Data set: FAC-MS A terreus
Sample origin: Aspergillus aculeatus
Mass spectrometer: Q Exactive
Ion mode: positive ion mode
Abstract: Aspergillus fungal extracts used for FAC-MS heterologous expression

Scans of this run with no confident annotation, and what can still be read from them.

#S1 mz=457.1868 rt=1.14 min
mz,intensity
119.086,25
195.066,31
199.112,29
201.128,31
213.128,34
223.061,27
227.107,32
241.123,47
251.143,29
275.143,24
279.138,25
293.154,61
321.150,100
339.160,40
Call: Probably not a sample metabolite as such: calcium adduct ion, CaC16H35NO11+. Confidence 0.63.

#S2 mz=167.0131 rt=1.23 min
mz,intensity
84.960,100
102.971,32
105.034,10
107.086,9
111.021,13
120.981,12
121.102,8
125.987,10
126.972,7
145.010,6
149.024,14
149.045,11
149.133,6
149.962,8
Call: Probably not a sample metabolite as such: calcium adduct ion, CaC5H7N2O2+. This scan alone may not settle the call. Confidence 0.87.

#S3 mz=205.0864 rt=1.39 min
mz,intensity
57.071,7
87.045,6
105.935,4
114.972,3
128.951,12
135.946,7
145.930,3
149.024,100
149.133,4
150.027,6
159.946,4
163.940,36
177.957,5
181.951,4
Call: Low-mass fragments fit 87.045 C4H7O2+, 57.071 C4H9+. No formula scored well. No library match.

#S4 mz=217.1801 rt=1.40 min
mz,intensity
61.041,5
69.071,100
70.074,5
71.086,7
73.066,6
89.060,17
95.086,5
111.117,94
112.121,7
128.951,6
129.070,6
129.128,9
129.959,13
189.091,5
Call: Low-mass fragments fit 129.128 C8H17O+, 111.117 C8H15+, 89.060 C4H9O2+, 73.066 C4H9O+, 71.086 C5H11+, 69.071 C5H9+. Possible markers: 89.060 (polyethylene glycol unit). No formula scored well. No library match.

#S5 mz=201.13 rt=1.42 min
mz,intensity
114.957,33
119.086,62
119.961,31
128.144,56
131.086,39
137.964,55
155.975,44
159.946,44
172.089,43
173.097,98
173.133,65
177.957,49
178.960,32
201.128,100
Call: Low-mass fragments fit 128.144 C8H18N+. No formula scored well. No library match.

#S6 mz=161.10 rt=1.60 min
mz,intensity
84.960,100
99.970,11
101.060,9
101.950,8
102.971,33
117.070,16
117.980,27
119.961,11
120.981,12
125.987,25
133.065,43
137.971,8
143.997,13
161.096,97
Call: No formula scored well. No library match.

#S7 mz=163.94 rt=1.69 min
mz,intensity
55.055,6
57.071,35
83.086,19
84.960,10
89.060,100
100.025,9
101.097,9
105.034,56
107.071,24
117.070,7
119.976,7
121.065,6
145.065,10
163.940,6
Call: No formula scored well. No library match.

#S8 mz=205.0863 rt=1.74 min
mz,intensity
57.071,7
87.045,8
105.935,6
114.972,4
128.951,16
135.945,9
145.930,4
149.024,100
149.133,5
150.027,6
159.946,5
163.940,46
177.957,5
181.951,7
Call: Low-mass fragments fit 87.045 C4H7O2+, 57.071 C4H9+. No formula scored well. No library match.
